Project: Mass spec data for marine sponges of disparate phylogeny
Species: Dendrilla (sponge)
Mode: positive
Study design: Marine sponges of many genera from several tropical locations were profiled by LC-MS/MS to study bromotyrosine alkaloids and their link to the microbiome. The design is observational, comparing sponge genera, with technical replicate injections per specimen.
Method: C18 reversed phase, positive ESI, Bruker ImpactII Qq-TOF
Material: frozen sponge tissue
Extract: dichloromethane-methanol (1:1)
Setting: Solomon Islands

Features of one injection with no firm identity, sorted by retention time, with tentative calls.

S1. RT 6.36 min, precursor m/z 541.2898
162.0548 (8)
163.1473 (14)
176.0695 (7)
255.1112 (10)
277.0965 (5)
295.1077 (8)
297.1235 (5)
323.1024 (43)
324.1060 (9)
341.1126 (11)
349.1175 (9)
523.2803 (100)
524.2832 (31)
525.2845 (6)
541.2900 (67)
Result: Tentative formulas, best first: C30H41N2O7+ 0.57. Top candidate: [M+H]+ of C30H40N2O7. If C30H41N2O7+: peaks explained: 523.2803 C30H39N2O6+, 341.1126 C18H17N2O5+, 323.1024 C18H15N2O4+, 297.1235 C17H17N2O3+, 295.1077 C17H15N2O3+, 277.0965 C17H13N2O2+, 255.1112 C15H15N2O2+, 176.0695 C10H10NO2+, 163.1473 C12H19+, 162.0548 C9H8NO2+. Neutral losses: H2O to 523.2803.

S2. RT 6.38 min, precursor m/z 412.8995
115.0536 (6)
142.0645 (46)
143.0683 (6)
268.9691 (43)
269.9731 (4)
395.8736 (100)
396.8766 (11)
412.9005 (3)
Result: Neutral losses: NH3 to 395.8736. Low-mass fragments fit 142.0645 C10H8N+.

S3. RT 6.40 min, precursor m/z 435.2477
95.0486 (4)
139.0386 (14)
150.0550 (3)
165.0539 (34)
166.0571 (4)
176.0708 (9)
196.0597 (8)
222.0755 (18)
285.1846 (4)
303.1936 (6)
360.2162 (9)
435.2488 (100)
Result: Tentative formulas, best first: C23H35N2O6+ 0.24. Neutral losses: C2H5NO2 to 360.2162.

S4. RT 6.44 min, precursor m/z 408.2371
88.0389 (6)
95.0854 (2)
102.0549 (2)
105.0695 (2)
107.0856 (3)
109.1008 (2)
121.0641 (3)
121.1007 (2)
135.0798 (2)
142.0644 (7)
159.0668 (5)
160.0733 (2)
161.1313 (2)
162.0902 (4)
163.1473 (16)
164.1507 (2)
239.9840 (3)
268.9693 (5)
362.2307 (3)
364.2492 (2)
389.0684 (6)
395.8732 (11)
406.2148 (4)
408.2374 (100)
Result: Neutral losses: CO2 to 364.2492, CH2O2 to 362.2307. Low-mass fragments fit 121.1007 C9H13+, 109.1008 C8H13+, 107.0856 C8H11+, 105.0695 C8H9+, 102.0549 C4H8NO2+, 95.0854 C7H11+, 88.0389 C3H6NO2+.

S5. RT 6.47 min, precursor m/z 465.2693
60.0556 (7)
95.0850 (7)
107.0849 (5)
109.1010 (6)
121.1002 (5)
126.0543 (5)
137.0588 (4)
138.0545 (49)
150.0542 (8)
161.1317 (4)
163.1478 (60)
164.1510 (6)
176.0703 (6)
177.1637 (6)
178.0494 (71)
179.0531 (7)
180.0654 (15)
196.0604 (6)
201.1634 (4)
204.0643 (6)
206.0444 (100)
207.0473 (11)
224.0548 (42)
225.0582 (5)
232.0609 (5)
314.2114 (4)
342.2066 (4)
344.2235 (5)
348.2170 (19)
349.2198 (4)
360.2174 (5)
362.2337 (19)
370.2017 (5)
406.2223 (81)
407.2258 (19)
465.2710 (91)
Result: Low-mass fragments fit 163.1478 C12H19+, 109.1010 C8H13+, 107.0849 C8H11+, 95.0850 C7H11+.

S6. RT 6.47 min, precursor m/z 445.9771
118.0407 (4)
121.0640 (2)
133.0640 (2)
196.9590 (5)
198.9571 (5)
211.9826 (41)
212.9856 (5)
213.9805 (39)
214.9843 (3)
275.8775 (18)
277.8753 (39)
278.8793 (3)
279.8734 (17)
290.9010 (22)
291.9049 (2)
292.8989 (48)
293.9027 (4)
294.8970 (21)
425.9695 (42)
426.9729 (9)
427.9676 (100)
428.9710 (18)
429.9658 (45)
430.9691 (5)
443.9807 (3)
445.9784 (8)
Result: Likely inorganic or metal-containing ion. Estimated probability 0.80.

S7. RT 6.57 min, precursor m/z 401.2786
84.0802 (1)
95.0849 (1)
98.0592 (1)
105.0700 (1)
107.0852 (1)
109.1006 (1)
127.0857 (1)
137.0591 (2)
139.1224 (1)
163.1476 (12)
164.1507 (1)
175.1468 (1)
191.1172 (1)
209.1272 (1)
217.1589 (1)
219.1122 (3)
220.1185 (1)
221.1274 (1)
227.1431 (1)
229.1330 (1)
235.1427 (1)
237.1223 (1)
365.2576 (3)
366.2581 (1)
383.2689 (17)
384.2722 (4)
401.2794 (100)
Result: Tentative composition C24H37N2O3+. Estimated probability 0.58.
Annotated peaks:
401.2794 = C24H37N2O3+ precursor
383.2689 = C24H35N2O2+ (loss of H2O)
365.2576 = C24H33N2O+ (loss of 2 H2O)
237.1223 = C12H17N2O3+ (loss of C12H20)
235.1427 = C13H19N2O2+ (loss of C11H18O)
229.1330 = C14H17N2O+ (loss of C10H20O2)
227.1431 = C16H19O+ (loss of C8H18N2O2)
219.1122 = C12H15N2O2+ (loss of C12H22O)
191.1172 = C11H15N2O+
175.1468 = C13H19+
163.1476 = C12H19+
139.1224 = C8H15N2+
137.0591 = C8H9O2+
127.0857 = C6H11N2O+
107.0852 = C8H11+
105.0700 = C8H9+
95.0849 = C7H11+
84.0802 = C5H10N+

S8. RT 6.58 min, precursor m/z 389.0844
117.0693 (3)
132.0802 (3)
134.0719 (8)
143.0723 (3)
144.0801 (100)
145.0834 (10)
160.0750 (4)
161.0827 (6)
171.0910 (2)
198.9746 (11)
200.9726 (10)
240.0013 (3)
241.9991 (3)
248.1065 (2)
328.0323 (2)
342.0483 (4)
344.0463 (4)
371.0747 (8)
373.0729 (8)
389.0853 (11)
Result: Tentatively COc1ccc(C(O)CNCCc2c[nH]c3ccccc23)cc1Br (C19H21BrN2O2, [M+H]+). Estimated probability 0.66.
Possible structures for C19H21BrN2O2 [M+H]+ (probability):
COc1ccc(C(O)CNCCc2c[nH]c3ccccc23)cc1Br (66%)
not listed (34%)
Annotated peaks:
389.0853 = C19H22BrN2O2+ precursor
371.0747 = C19H20BrN2O+ (loss of H2O)
342.0483 = C18H17BrNO+ (loss of CH5NO)
198.9746 = C8H8BrO+ (loss of C11H14N2O)
144.0801 = C10H10N+

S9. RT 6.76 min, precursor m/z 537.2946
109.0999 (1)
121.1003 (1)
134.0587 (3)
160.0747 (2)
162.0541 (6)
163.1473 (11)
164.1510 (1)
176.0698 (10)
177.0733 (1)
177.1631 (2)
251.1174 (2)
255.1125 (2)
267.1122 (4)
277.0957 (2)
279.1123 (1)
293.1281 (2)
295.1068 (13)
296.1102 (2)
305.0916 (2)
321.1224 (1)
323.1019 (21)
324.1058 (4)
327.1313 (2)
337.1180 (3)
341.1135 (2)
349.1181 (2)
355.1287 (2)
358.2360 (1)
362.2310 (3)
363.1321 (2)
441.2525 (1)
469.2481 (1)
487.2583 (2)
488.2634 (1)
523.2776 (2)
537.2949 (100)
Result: Tentative formulas, best first: C31H41N2O6+ 0.34.

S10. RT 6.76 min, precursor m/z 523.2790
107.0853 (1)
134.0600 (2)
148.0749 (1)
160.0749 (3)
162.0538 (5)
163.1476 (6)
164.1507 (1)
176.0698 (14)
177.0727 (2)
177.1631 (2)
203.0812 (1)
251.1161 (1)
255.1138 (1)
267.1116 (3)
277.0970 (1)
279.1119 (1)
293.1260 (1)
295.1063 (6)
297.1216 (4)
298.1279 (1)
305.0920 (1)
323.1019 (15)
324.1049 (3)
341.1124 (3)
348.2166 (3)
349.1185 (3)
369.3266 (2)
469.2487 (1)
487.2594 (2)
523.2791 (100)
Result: Tentative formulas, best first: C30H39N2O6+ 0.09. Neutral losses: 2 H2O to 487.2594. Low-mass fragments fit 163.1476 C12H19+, 107.0853 C8H11+.

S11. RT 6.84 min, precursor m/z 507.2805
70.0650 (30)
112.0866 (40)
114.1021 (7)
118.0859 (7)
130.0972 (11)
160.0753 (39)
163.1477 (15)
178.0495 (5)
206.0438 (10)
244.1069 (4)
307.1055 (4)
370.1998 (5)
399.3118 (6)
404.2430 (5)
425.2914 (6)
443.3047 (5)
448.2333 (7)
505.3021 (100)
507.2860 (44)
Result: Low-mass fragments fit 163.1477 C12H19+, 118.0859 C5H12NO2+, 70.0650 C4H8N+. Commonly read as 70.0650 (proline immonium), though other structures fit.

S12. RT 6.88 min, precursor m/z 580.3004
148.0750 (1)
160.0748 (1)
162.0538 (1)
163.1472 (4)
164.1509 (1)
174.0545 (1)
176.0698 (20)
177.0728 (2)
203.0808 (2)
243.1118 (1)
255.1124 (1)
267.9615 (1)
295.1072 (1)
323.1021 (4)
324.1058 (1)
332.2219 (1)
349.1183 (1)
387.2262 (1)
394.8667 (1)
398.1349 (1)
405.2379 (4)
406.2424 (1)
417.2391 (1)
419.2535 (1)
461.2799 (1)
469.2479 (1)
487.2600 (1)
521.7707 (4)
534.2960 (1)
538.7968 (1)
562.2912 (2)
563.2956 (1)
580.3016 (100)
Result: Tentative formulas, best first: C32H42N3O7+ 0.18. Neutral losses: H2O to 562.2912.

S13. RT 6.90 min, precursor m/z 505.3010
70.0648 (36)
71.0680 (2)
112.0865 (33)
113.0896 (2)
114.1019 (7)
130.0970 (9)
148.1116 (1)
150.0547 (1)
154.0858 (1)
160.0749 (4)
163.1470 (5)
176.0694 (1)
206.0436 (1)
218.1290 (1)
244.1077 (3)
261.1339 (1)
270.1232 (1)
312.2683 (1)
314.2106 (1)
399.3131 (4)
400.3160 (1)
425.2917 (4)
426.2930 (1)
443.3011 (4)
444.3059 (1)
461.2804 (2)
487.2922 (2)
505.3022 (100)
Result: Tentative formulas, best first: C26H41N4O6+ 0.21. Low-mass fragments fit 70.0648 C4H8N+. Commonly read as 70.0648 (proline immonium), though other structures fit.

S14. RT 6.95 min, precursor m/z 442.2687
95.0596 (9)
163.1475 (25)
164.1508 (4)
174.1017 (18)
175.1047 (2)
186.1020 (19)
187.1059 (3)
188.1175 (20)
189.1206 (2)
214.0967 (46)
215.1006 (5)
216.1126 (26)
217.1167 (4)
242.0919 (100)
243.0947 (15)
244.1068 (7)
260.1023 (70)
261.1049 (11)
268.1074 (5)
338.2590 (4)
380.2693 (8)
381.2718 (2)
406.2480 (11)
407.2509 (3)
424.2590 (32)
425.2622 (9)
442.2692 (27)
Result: Tentative composition C25H36N3O4+. Estimated probability 0.63.
Annotated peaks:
442.2692 = C25H36N3O4+ precursor
424.2590 = C25H34N3O3+ (loss of H2O)
406.2480 = C25H32N3O2+ (loss of 2 H2O)
380.2693 = C24H34N3O+ (loss of CH2O3)
268.1074 = C15H14N3O2+ (loss of C10H22O2)
260.1023 = C13H14N3O3+ (loss of C12H22O)
244.1068 = C13H14N3O2+ (loss of C12H22O2)
242.0919 = C13H12N3O2+
216.1126 = C12H14N3O+
214.0967 = C12H12N3O+
188.1175 = C11H14N3+
186.1020 = C11H12N3+
174.1017 = C10H12N3+
163.1475 = C12H19+
95.0596 = C5H7N2+

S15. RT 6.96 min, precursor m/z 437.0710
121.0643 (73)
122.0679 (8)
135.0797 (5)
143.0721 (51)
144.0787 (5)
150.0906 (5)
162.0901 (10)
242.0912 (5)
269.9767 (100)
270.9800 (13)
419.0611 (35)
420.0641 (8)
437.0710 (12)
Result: Tentative formulas, best first: C13H18N4O11P+ 0.28. Neutral losses: H2O to 419.0611.
